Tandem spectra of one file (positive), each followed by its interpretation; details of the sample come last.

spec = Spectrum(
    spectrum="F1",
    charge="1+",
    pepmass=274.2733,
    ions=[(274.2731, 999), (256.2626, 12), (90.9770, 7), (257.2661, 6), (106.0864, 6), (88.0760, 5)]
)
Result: C16H36NO2+; most likely C16H35NO2 as [M+H]+. No structure assigned. Retention time: 167 s. Energy setting: 25.

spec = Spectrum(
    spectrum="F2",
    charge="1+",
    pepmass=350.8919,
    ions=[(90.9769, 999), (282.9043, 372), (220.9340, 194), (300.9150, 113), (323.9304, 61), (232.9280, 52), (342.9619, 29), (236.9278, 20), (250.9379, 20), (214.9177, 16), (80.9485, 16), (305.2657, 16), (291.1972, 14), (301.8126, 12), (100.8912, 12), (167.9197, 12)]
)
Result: Likely inorganic or metal-containing ion. (p = 0.80). Retention time: 168 s. Energy setting: 25.

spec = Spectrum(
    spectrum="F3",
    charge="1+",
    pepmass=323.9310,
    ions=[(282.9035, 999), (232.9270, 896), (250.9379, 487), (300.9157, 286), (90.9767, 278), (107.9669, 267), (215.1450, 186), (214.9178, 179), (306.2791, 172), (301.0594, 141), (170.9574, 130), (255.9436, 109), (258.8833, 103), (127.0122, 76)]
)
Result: Likely inorganic or metal-containing ion. (p = 0.80). Retention time: 169 s. Energy setting: 25.

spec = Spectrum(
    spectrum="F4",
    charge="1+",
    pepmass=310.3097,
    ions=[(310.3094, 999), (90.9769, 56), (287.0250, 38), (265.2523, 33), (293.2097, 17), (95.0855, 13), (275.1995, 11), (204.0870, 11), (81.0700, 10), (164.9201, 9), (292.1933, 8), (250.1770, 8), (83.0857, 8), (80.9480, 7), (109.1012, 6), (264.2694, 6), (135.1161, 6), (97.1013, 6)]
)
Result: Best ion formula, uncertain: C20H40NO+. Another ion of the same compound would help confirm this. Retention time: 169 s. Energy setting: 25.

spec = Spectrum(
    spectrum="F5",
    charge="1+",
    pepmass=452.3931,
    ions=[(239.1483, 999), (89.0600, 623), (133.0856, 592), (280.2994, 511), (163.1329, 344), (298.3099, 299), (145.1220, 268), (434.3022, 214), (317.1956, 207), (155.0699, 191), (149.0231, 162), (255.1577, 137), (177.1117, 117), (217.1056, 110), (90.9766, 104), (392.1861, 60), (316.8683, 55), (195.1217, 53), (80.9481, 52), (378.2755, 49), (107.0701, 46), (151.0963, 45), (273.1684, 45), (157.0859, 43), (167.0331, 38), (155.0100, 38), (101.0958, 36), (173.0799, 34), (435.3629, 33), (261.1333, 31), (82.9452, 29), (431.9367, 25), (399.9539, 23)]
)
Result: Best ion formula, uncertain: C24H54NO6+. (p = 0.68). Retention time: 169 s. Energy setting: 25.
Peak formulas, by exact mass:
  m/z 107.0701 C4H11O3+
  m/z 145.1220 C8H17O2+
  m/z 151.0963 C6H15O4+
  m/z 155.0699 C8H11O3+
  m/z 157.0859 C8H13O3+
  m/z 163.1329 C8H19O3+
  m/z 239.1483 C10H23O6+
Ranked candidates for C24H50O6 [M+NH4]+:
  CCCCCCCCCCCCCCOCCOCCOCCOCCOCCO 0.39
  CCCCCCCCCCCCC(C)OCCOCCOCCOCCOCCO (in silico) 0.04
  something else 0.57

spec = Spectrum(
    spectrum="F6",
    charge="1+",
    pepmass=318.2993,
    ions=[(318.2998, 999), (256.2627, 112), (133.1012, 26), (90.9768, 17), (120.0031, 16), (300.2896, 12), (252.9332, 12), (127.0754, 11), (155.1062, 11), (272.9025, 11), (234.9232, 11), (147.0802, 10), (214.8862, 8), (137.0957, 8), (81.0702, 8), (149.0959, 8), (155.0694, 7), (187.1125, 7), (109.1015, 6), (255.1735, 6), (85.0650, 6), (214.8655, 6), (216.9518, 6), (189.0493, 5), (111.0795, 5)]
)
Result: C18H40NO3+; most likely C18H39NO3 as [M+H]+. No structure assigned. (p = 0.80). Retention time: 170 s. Energy setting: 25.
Peak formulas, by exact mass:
  m/z 81.0702 C6H9+
  m/z 85.0650 C5H9O+
  m/z 109.1015 C8H13+
  m/z 111.0795 C7H11O+
  m/z 127.0754 C7H11O2+
  m/z 133.1012 C10H13+
  m/z 137.0957 C9H13O+
  m/z 155.1062 C9H15O2+
  m/z 256.2627 C16H34NO+ (loss of C2H6O2)
  m/z 300.2896 C18H38NO2+ (loss of H2O)
  m/z 318.2998 C18H40NO3+ (precursor)

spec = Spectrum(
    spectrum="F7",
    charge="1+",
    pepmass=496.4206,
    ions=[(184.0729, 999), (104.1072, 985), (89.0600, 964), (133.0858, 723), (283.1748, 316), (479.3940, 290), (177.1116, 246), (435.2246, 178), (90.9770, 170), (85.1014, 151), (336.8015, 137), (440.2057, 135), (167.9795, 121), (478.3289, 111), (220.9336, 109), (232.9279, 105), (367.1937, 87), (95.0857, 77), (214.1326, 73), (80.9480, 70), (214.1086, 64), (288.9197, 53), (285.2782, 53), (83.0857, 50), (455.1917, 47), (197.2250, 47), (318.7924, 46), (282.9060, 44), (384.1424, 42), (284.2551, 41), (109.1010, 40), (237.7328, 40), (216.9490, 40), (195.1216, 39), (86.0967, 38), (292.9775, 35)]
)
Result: Fragments with one fitting formula: 133.0858 C6H13O3+, 104.1072 C5H14NO+, 95.0857 C7H11+, 89.0600 C4H9O2+, 85.1014 C6H13+. Possible markers: 133.0858 (polyethylene glycol unit), 104.1072 (choline), 89.0600 (polyethylene glycol unit). Retention time: 170 s. Energy setting: 25.

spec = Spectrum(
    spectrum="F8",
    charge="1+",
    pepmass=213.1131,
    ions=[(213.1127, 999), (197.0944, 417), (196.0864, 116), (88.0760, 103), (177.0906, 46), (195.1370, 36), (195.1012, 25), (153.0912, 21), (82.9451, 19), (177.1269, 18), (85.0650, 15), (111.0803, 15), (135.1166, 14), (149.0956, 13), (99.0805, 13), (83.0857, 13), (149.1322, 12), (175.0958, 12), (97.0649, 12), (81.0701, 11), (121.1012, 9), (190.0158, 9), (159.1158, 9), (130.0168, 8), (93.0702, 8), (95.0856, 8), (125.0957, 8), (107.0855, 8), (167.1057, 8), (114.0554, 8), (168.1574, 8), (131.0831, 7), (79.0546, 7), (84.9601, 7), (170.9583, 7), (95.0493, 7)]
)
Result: C12H13N4+; most likely C12H12N4 as [M+H]+. No structure assigned. (p = 0.86). Retention time: 170 s. Energy setting: 25.
Peak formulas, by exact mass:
  m/z 196.0864 C12H10N3+ (loss of NH3)
  m/z 197.0944 C12H11N3+•
  m/z 213.1127 C12H13N4+ (precursor)
Ranked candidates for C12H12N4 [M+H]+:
  carbazole-3,6,9-triamine, Nc1ccc2c(c1)c1cc(N)ccc1n2N 0.13
  carbazole-2,7,9-triamine, Nc1ccc2c3ccc(N)cc3n(N)c2c1 0.10
  5,10-dihydrophenazine-2,8-diamine, Nc1ccc2c(c1)Nc1cc(N)ccc1N2 0.05
  biphenylene-2,3,6,7-tetramine, Nc1cc2c(cc1N)-c1cc(N)c(N)cc1-2 0.05
  something else 0.67

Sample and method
Source: Homo sapiens
Acquired on: ABI Sciex 6600 TripleTOF
Strain: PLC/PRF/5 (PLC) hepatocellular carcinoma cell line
Material: Cultured cells
Genotype: wild type
Sample: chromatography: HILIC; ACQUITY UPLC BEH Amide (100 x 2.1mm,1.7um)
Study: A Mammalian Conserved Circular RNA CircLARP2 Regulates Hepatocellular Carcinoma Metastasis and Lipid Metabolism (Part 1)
